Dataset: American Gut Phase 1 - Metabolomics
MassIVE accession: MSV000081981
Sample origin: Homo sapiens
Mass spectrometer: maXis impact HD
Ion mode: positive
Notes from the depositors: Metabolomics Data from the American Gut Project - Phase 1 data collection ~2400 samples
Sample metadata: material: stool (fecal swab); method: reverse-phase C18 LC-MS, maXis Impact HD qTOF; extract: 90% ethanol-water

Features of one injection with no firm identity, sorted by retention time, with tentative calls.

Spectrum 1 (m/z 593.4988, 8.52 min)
{83.0843, 15}
{85.1004, 11} C6H13+
{87.0450, 23}
{89.0596, 92}
{90.0644, 21}
{99.1161, 10} C7H15+
{113.1310, 19}
{117.0928, 26}
{127.1496, 11}
{131.1080, 37}
{133.0843, 12}
{147.1022, 12} C7H15O3+
{175.1324, 10} C9H19O3+
{197.2258, 15} C14H29+
{233.1796, 10}
{241.2595, 8}
{285.2793, 100} C18H37O2+
{286.2797, 9}
{310.3105, 35}
{311.3020, 19}
{327.3400, 19}
{339.3241, 10}
{343.3194, 94} C21H43O3+
{344.3195, 26}
{401.3614, 21} C24H49O4+
{579.4852, 21} C32H67O8+
{591.3851, 18}
{593.4991, 25} precursor
ID: Tentative composition C33H69O8+. (p = 0.67)

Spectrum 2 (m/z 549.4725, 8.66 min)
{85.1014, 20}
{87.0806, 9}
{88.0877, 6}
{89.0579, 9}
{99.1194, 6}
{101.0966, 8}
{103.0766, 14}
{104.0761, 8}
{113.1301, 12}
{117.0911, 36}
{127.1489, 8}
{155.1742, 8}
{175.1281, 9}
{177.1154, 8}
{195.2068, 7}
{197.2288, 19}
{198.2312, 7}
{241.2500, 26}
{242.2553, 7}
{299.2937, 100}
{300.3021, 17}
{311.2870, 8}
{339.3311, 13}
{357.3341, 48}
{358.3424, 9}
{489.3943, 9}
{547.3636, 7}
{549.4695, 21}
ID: Fragments with one fitting formula: 117.0911 C6H13O2+, 101.0966 C6H13O+, 88.0877 C3H10N3+, 87.0806 C5H11O+, 85.1014 C6H13+. Ranked ion formulas (unconfirmed): C31H65O7+ 0.33. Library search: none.

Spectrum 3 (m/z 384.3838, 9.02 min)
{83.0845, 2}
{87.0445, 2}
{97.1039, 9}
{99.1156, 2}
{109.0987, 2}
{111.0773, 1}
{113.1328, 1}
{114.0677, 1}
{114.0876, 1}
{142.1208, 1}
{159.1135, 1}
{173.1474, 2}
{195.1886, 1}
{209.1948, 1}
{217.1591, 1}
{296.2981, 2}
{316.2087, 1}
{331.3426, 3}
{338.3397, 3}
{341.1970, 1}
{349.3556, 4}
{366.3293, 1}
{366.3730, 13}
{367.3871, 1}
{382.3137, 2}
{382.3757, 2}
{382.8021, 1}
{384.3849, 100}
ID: Composition C24H50NO2+; not identified further.

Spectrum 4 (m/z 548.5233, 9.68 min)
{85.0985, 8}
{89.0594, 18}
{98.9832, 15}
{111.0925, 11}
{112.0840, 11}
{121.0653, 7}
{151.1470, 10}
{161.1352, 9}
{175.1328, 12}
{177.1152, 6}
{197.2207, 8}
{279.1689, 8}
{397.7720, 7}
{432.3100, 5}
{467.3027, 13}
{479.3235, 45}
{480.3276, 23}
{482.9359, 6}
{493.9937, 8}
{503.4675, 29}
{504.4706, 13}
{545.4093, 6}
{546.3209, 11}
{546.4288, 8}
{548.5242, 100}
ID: Fragments with one fitting formula: 151.1470 C11H19+, 121.0653 C8H9O+, 111.0925 C6H11N2+, 89.0594 C4H9O2+. Formula: undetermined. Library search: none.

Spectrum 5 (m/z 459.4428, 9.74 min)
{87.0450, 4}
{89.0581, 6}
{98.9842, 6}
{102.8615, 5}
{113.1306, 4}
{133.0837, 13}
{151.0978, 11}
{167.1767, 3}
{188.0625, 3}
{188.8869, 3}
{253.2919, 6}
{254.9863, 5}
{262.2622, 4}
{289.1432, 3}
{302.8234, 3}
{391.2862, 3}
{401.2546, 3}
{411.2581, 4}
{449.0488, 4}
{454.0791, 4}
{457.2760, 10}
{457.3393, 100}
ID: Tentative composition C28H59O4+. This ion alone may not settle the call. Some main peaks are unassigned, so the spectrum may be mixed.

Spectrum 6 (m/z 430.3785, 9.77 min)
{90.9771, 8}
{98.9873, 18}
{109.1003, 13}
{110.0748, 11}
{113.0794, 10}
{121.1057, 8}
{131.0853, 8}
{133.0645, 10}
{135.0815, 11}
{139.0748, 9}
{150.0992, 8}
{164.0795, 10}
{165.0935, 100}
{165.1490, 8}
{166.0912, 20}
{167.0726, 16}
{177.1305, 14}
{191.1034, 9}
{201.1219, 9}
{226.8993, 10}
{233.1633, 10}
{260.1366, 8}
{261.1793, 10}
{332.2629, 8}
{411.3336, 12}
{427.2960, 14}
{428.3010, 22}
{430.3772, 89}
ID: Fragments with one fitting formula: 131.0853 C10H11+, 109.1003 C8H13+. Formula: undetermined. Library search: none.

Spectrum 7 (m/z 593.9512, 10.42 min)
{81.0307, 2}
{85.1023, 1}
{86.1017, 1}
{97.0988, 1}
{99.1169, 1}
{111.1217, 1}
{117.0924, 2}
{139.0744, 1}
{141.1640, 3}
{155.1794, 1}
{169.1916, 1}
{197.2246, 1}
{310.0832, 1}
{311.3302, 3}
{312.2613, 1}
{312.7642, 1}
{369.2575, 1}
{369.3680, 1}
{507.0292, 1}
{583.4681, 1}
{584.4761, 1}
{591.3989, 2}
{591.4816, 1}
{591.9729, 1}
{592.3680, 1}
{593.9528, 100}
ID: Fragments with one fitting formula: 155.1794 C11H23+, 141.1640 C10H21+, 99.1169 C7H15+. Formula: undetermined. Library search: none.
